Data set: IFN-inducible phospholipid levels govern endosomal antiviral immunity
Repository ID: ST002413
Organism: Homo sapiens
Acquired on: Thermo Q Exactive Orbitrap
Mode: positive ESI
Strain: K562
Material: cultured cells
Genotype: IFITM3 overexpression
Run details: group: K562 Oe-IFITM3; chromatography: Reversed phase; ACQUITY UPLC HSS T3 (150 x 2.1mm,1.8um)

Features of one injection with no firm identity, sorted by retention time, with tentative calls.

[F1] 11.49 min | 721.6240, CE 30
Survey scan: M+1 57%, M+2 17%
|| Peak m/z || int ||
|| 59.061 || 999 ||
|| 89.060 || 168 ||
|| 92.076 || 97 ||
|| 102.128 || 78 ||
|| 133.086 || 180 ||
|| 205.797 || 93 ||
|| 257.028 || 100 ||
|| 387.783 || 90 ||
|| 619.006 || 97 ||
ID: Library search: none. No confident formula. By mass alone: 102.128 C6H16N+, 89.060 C4H9O2+.

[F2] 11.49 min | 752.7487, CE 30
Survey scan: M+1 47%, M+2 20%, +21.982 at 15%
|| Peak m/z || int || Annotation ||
|| 57.071 || 531 || C4H9+ ||
|| 59.061 || 305 ||  ||
|| 60.045 || 528 ||  ||
|| 69.071 || 441 || C5H9+ ||
|| 69.081 || 172 ||  ||
|| 71.086 || 436 || C5H11+ ||
|| 81.071 || 488 || C6H9+ ||
|| 83.086 || 542 || C6H11+ ||
|| 85.102 || 401 || C6H13+ ||
|| 88.113 || 999 ||  ||
|| 95.086 || 761 || C7H11+ ||
|| 97.102 || 336 || C7H13+ ||
|| 104.002 || 178 ||  ||
|| 104.992 || 189 ||  ||
|| 109.102 || 680 || C8H13+ ||
|| 111.117 || 222 || C8H15+ ||
|| 123.117 || 487 || C9H15+ ||
|| 137.133 || 213 || C10H17+ ||
|| 292.299 || 242 ||  ||
|| 375.056 || 211 ||  ||
|| 481.426 || 476 ||  ||
|| 495.439 || 577 ||  ||
|| 509.456 || 813 ||  ||
|| 523.472 || 339 ||  ||
|| 537.489 || 306 ||  ||
|| 645.928 || 240 ||  ||
|| 734.738 || 366 ||  ||
ID: Best ion formula, uncertain: C48H98NO4+.

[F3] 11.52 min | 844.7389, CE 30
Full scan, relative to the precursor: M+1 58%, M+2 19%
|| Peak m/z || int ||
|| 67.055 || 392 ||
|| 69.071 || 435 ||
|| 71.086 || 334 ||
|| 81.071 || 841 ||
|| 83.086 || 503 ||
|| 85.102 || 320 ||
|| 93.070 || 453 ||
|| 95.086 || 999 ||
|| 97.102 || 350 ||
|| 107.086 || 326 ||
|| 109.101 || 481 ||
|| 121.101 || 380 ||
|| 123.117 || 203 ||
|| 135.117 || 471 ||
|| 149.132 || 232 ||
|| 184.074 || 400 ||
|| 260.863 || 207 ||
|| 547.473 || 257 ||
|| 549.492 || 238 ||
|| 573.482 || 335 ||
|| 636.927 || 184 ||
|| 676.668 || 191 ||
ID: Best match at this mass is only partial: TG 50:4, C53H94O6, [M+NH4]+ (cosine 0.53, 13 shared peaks). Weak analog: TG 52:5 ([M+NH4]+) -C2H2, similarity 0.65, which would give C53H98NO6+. No confident formula. By mass alone: 135.117 C10H15+, 123.117 C9H15+, 121.101 C9H13+, 109.101 C8H13+, 107.086 C8H11+, 97.102 C7H13+, 95.086 C7H11+, 93.070 C7H9+, 85.102 C6H13+, 83.086 C6H11+, 81.071 C6H9+, 71.086 C5H11+, 69.071 C5H9+, 67.055 C5H7+.

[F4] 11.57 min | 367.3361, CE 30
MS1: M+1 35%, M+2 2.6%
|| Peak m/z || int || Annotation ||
|| 59.061 || 362 ||  ||
|| 71.086 || 420 || C5H11+ ||
|| 81.070 || 723 || C6H9+ ||
|| 92.077 || 999 ||  ||
|| 95.086 || 565 || C7H11+ ||
|| 97.102 || 353 || C7H13+ ||
|| 107.086 || 340 || C8H11+ ||
|| 109.102 || 355 || C8H13+ ||
|| 111.117 || 498 || C8H15+ ||
|| 133.101 || 631 || C10H13+ ||
|| 147.117 || 549 || C11H15+ ||
|| 187.020 || 315 ||  ||
|| 208.142 || 334 ||  ||
|| 278.155 || 354 ||  ||
|| 367.337 || 566 || precursor ||
ID: Ion formula C27H43+; adduct and structure open. Likely class: Steroids and steroid derivatives. This scan alone may not settle the call.
Structure candidates, most likely first: 4beta-hydroxy-cholesterol (LMST01010014), CC(C)CCCC(C)C1CCC2C3CC=C4C(O)C(O)CCC4(C)C3CCC12C as [M+H-2H2O]+: 0.28; 7alpha-Hydroxycholesterol, CC(C)CCCC(C)C1CCC2C3C(O)C=C4CC(O)CCC4(C)C3CCC12C as [M+H-2H2O]+: 0.08; Previtamin D3, CC1=C(C=CC2=CCCC3(C)C2CCC3C(C)CCCC(C)C)CC(O)CC1 as [M+H-H2O]+: 0.03; 20S-Hydroxycholesterol, CC(C)CCCC(C)(O)C1CCC2C3CC=C4CC(O)CCC4(C)C3CCC21C as [M+H-2H2O]+: 0.03; CC(C)CCCC(C)C1CCC2C3CC(O)C4=CC(O)CCC4(C)C3CCC12C as [M+H-2H2O]+: 0.03; other: 0.55

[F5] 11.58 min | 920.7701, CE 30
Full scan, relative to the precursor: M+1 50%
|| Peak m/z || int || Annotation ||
|| 67.055 || 853 || C5H7+ ||
|| 79.055 || 351 || C6H7+ ||
|| 81.071 || 999 || C6H9+ ||
|| 93.070 || 605 || C7H9+ ||
|| 95.086 || 959 || C7H11+ ||
|| 96.134 || 336 ||  ||
|| 109.101 || 621 || C8H13+ ||
|| 121.101 || 702 || C9H13+ ||
|| 258.094 || 442 ||  ||
|| 266.109 || 467 ||  ||
|| 309.106 || 418 ||  ||
|| 339.094 || 527 ||  ||
|| 359.873 || 446 ||  ||
|| 576.251 || 433 ||  ||
|| 896.124 || 459 ||  ||
ID: Best ion formula, uncertain: C59H102NO6+.

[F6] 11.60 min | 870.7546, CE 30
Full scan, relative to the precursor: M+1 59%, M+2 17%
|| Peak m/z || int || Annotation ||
|| 67.055 || 550 || C5H7+ ||
|| 69.070 || 269 || C5H9+ ||
|| 71.086 || 709 || C5H11+ ||
|| 81.071 || 753 || C6H9+ ||
|| 83.086 || 425 || C6H11+ ||
|| 93.070 || 363 || C7H9+ ||
|| 95.086 || 999 || C7H11+ ||
|| 109.101 || 738 || C8H13+ ||
|| 109.979 || 262 ||  ||
|| 121.101 || 436 || C9H13+ ||
|| 123.117 || 345 || C9H15+ ||
|| 133.101 || 453 || C10H13+ ||
|| 144.008 || 262 ||  ||
|| 295.339 || 371 ||  ||
|| 376.810 || 284 ||  ||
|| 406.287 || 291 ||  ||
|| 549.491 || 421 || C35H65O4+ ||
|| 629.807 || 304 ||  ||
ID: Best ion formula, uncertain: C55H100NO6+.

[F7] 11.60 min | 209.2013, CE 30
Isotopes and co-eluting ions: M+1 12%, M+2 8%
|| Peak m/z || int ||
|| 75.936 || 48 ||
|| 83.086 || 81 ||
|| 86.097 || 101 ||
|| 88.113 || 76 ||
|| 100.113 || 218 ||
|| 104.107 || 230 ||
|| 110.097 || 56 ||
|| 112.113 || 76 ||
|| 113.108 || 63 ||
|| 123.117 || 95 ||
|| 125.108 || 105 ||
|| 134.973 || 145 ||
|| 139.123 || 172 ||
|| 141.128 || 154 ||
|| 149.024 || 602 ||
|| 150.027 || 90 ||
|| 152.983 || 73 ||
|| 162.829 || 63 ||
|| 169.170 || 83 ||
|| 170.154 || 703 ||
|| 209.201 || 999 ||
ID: Best ion formula, uncertain: C13H25N2+. This spectrum alone may not be enough to confirm it. Some main peaks are unassigned, so the spectrum may be mixed.

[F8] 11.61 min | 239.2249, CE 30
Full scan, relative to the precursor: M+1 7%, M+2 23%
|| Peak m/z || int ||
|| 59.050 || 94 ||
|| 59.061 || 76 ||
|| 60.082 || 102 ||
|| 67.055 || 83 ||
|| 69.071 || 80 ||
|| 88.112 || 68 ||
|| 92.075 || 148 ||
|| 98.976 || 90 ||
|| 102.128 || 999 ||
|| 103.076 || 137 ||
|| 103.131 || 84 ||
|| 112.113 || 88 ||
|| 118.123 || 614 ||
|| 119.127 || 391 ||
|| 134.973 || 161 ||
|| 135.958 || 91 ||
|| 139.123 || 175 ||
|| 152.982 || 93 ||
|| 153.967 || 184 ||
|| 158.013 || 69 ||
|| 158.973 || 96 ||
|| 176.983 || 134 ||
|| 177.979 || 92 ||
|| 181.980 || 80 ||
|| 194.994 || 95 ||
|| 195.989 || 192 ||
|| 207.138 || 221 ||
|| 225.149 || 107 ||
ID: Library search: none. No confident formula. By mass alone: 112.113 C7H14N+, 102.128 C6H16N+, 88.112 C5H14N+.

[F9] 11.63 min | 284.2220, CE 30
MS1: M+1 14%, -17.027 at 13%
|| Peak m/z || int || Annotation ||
|| 57.071 || 347 || C4H9+ ||
|| 69.071 || 376 || C5H9+ ||
|| 71.086 || 260 || C5H11+ ||
|| 81.071 || 228 || C6H9+ ||
|| 83.086 || 330 || C6H11+ ||
|| 92.077 || 547 ||  ||
|| 95.086 || 442 || C7H11+ ||
|| 111.117 || 325 || C8H15+ ||
|| 119.049 || 364 || C8H7O+ ||
|| 221.188 || 273 ||  ||
|| 249.184 || 999 ||  ||
|| 250.189 || 296 ||  ||
|| 266.212 || 456 || C16H28NO2+ loss of H2O ||
|| 269.228 || 250 ||  ||
|| 284.223 || 317 || precursor ||
ID: Ion formula C16H30NO3+; adduct and structure open.

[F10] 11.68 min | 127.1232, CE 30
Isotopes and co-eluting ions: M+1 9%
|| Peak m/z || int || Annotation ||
|| 56.050 || 188 || C3H6N+ loss of C4H9N ||
|| 58.066 || 861 || C3H8N+ loss of C4H7N ||
|| 59.069 || 32 ||  ||
|| 70.066 || 230 || C4H8N+ loss of C3H7N ||
|| 71.069 || 12 ||  ||
|| 72.045 || 9 ||  ||
|| 72.082 || 40 || C4H10N+ loss of C3H5N ||
|| 82.066 || 13 ||  ||
|| 84.081 || 20 ||  ||
|| 86.097 || 11 ||  ||
|| 88.113 || 51 || C5H14N+ loss of C2HN ||
|| 99.081 || 51 ||  ||
|| 110.097 || 36 || C7H12N+ loss of NH3 ||
|| 124.112 || 19 ||  ||
|| 125.108 || 23 ||  ||
|| 127.123 || 999 || precursor ||
ID: Ion C7H15N2+, likely [M+H]+ of C7H14N2; structure open.

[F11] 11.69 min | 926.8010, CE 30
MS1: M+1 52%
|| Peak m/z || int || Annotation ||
|| 67.055 || 554 || C5H7+ ||
|| 69.071 || 381 || C5H9+ ||
|| 71.086 || 592 || C5H11+ ||
|| 79.055 || 202 || C6H7+ ||
|| 81.034 || 153 || C5H5O+ ||
|| 81.071 || 798 || C6H9+ ||
|| 83.050 || 183 || C5H7O+ ||
|| 83.086 || 503 || C6H11+ ||
|| 85.102 || 372 || C6H13+ ||
|| 91.055 || 158 || C7H7+ ||
|| 92.075 || 355 ||  ||
|| 93.071 || 289 || C7H9+ ||
|| 95.050 || 140 || C6H7O+ ||
|| 95.086 || 999 || C7H11+ ||
|| 97.102 || 372 || C7H13+ ||
|| 107.086 || 154 || C8H11+ ||
|| 109.101 || 566 || C8H13+ ||
|| 111.044 || 885 || C6H7O2+ ||
|| 111.117 || 144 || C8H15+ ||
|| 121.101 || 344 || C9H13+ ||
|| 123.117 || 271 || C9H15+ ||
|| 135.117 || 211 || C10H15+ ||
|| 137.132 || 166 || C10H17+ ||
|| 239.237 || 157 || C16H31O+ ||
|| 339.291 || 151 || C21H39O3+ ||
|| 578.215 || 140 ||  ||
|| 603.533 || 196 ||  ||
|| 625.509 || 258 ||  ||
ID: Best ion formula, uncertain: C55H108NO9+.

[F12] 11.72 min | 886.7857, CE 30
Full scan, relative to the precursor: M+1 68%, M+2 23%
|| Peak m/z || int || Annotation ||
|| 67.055 || 432 || C5H7+ ||
|| 69.071 || 613 || C5H9+ ||
|| 81.071 || 999 || C6H9+ ||
|| 83.086 || 694 || C6H11+ ||
|| 83.987 || 250 ||  ||
|| 95.086 || 953 || C7H11+ ||
|| 104.906 || 299 ||  ||
|| 109.102 || 530 || C8H13+ ||
|| 121.101 || 495 || C9H13+ ||
|| 123.117 || 559 || C9H15+ ||
|| 133.101 || 290 || C10H13+ ||
|| 135.118 || 334 || C10H15+ ||
|| 149.132 || 289 ||  ||
|| 332.171 || 313 ||  ||
|| 392.231 || 290 ||  ||
|| 412.741 || 286 ||  ||
|| 509.831 || 290 ||  ||
|| 587.500 || 340 ||  ||
|| 735.239 || 283 ||  ||
ID: Best ion formula, uncertain: C56H104NO6+.

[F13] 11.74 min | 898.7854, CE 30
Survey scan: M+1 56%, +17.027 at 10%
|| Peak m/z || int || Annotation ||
|| 67.055 || 318 || C5H7+ ||
|| 69.071 || 368 || C5H9+ ||
|| 71.086 || 219 || C5H11+ ||
|| 79.055 || 124 || C6H7+ ||
|| 81.071 || 656 || C6H9+ ||
|| 83.086 || 490 || C6H11+ ||
|| 85.102 || 101 || C6H13+ ||
|| 91.055 || 100 || C7H7+ ||
|| 92.078 || 131 ||  ||
|| 93.071 || 178 || C7H9+ ||
|| 95.086 || 752 || C7H11+ ||
|| 97.102 || 327 || C7H13+ ||
|| 107.086 || 184 || C8H11+ ||
|| 109.102 || 368 || C8H13+ ||
|| 119.086 || 132 || C9H11+ ||
|| 121.101 || 350 || C9H13+ ||
|| 123.117 || 299 || C9H15+ ||
|| 133.101 || 94 || C10H13+ ||
|| 135.117 || 251 || C10H15+ ||
|| 151.148 || 106 || C11H19+ ||
|| 161.132 || 91 || C12H17+ ||
|| 265.252 || 168 ||  ||
|| 339.288 || 109 ||  ||
|| 577.517 || 205 ||  ||
|| 601.520 || 999 || C39H69O4+ ||
|| 602.520 || 166 ||  ||
|| 603.535 || 519 ||  ||
|| 604.535 || 92 ||  ||
ID: Best ion formula, uncertain: C57H104NO6+.

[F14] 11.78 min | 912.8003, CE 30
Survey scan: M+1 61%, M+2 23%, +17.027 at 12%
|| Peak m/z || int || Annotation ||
|| 71.086 || 999 || C5H11+ ||
|| 95.086 || 759 || C7H11+ ||
|| 98.035 || 653 ||  ||
|| 109.101 || 849 || C8H13+ ||
|| 510.778 || 818 ||  ||
ID: Best ion formula, uncertain: C58H106NO6+.

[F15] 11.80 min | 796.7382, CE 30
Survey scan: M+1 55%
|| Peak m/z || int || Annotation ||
|| 57.071 || 711 || C4H9+ ||
|| 67.055 || 168 || C5H7+ ||
|| 69.071 || 280 || C5H9+ ||
|| 71.086 || 779 || C5H11+ ||
|| 77.949 || 83 ||  ||
|| 81.071 || 394 || C6H9+ ||
|| 83.086 || 288 || C6H11+ ||
|| 85.102 || 427 || C6H13+ ||
|| 95.086 || 757 || C7H11+ ||
|| 96.090 || 98 ||  ||
|| 97.102 || 207 || C7H13+ ||
|| 109.102 || 455 || C8H13+ ||
|| 123.117 || 331 || C9H15+ ||
|| 137.133 || 122 || C10H17+ ||
|| 211.205 || 133 ||  ||
|| 239.238 || 256 || C16H31O+ ||
|| 297.967 || 91 ||  ||
|| 361.850 || 96 ||  ||
|| 510.759 || 104 ||  ||
|| 523.470 || 999 ||  ||
|| 524.475 || 454 ||  ||
|| 525.478 || 110 ||  ||
|| 537.487 || 163 ||  ||
|| 551.504 || 489 || C35H67O4+ ||
|| 552.506 || 266 ||  ||
|| 659.407 || 104 ||  ||
|| 786.518 || 113 ||  ||
ID: Ion formula C49H98NO6+; adduct and structure open.

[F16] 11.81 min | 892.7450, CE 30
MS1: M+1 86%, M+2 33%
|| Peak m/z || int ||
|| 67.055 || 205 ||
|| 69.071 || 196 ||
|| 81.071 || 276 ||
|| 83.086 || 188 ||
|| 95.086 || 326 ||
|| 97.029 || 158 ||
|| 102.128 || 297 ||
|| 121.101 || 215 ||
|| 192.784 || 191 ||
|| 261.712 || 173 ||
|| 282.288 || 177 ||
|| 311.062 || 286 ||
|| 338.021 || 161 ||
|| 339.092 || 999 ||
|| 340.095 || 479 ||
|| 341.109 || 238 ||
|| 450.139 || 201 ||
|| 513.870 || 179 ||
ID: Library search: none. No confident formula. By mass alone: 102.128 C6H16N+, 97.029 C5H5O2+, 95.086 C7H11+, 83.086 C6H11+, 81.071 C6H9+.

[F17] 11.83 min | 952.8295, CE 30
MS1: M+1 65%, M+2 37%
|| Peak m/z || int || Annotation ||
|| 67.055 || 373 || C5H7+ ||
|| 69.071 || 476 || C5H9+ ||
|| 71.086 || 305 || C5H11+ ||
|| 81.071 || 809 || C6H9+ ||
|| 83.050 || 188 || C5H7O+ ||
|| 83.086 || 463 || C6H11+ ||
|| 85.102 || 257 || C6H13+ ||
|| 91.055 || 186 || C7H7+ ||
|| 93.070 || 269 || C7H9+ ||
|| 95.086 || 999 || C7H11+ ||
|| 97.102 || 445 || C7H13+ ||
|| 105.070 || 217 || C8H9+ ||
|| 107.086 || 171 || C8H11+ ||
|| 109.101 || 642 || C8H13+ ||
|| 111.045 || 540 || C6H7O2+ ||
|| 117.070 || 189 || C9H9+ ||
|| 121.101 || 290 || C9H13+ ||
|| 123.117 || 173 || C9H15+ ||
|| 131.086 || 209 || C10H11+ ||
|| 135.117 || 161 || C10H15+ ||
|| 149.133 || 160 || C11H17+ ||
|| 201.164 || 162 || C15H21+ ||
|| 267.268 || 183 || C18H35O+ ||
|| 415.106 || 163 ||  ||
|| 605.547 || 330 ||  ||
|| 620.946 || 164 ||  ||
|| 651.531 || 163 ||  ||
|| 653.548 || 309 ||  ||
ID: Ion C61H110NO6+, likely [M+NH4]+ of C61H106O6; structure open. Likely class: Glycerolipids. This scan alone may not settle the call.

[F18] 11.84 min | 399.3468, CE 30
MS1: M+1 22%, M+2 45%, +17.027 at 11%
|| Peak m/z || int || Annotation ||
|| 57.071 || 263 || C4H9+ ||
|| 59.061 || 320 ||  ||
|| 85.102 || 281 || C6H13+ ||
|| 91.960 || 304 ||  ||
|| 111.044 || 566 || C6H7O2+ ||
|| 119.050 || 999 || C8H7O+ ||
|| 129.055 || 480 || C6H9O3+ ||
|| 129.079 || 300 ||  ||
ID: Best ion formula, uncertain: C24H47O4+.
Structure candidates for C24H46O4 [M+H]+, most likely first: bis(7-methyloctyl) hexanedioate, CC(C)CCCCCCOC(=O)CCCCC(=O)OCCCCCCC(C)C: 0.13; 6-(16-methylheptadecoxy)-6-oxohexanoic acid, CC(C)CCCCCCCCCCCCCCCOC(=O)CCCCC(=O)O: 0.06; 6-octadecoxy-6-oxohexanoic acid, CCCCCCCCCCCCCCCCCCOC(=O)CCCCC(=O)O: 0.05; 1-O-[(3R)-3-ethylheptyl] 6-O-(3-propylhexyl) hexanedioate, CCCCC(CC)CCOC(=O)CCCCC(=O)OCCC(CCC)CCC: 0.05; 6-O-(6-methylheptyl) 1-O-(8-methylnonyl) hexanedioate, CC(C)CCCCCCCOC(=O)CCCCC(=O)OCCCCCC(C)C: 0.04; other: 0.67

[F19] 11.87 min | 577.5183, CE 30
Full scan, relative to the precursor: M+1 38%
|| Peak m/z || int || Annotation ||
|| 55.055 || 400 || C4H7+ ||
|| 57.071 || 876 || C4H9+ ||
|| 67.055 || 320 || C5H7+ ||
|| 69.070 || 528 || C5H9+ ||
|| 71.086 || 523 || C5H11+ ||
|| 81.070 || 578 || C6H9+ ||
|| 81.867 || 268 ||  ||
|| 83.086 || 999 || C6H11+ ||
|| 92.076 || 849 ||  ||
|| 95.086 || 925 || C7H11+ ||
|| 97.102 || 659 || C7H13+ ||
|| 109.102 || 658 || C8H13+ ||
|| 135.118 || 372 || C10H15+ ||
|| 401.045 || 372 ||  ||
|| 514.428 || 306 ||  ||
|| 577.510 || 393 ||  ||
ID: Ion formula C37H69O4+; adduct and structure open. This scan alone may not settle the call.
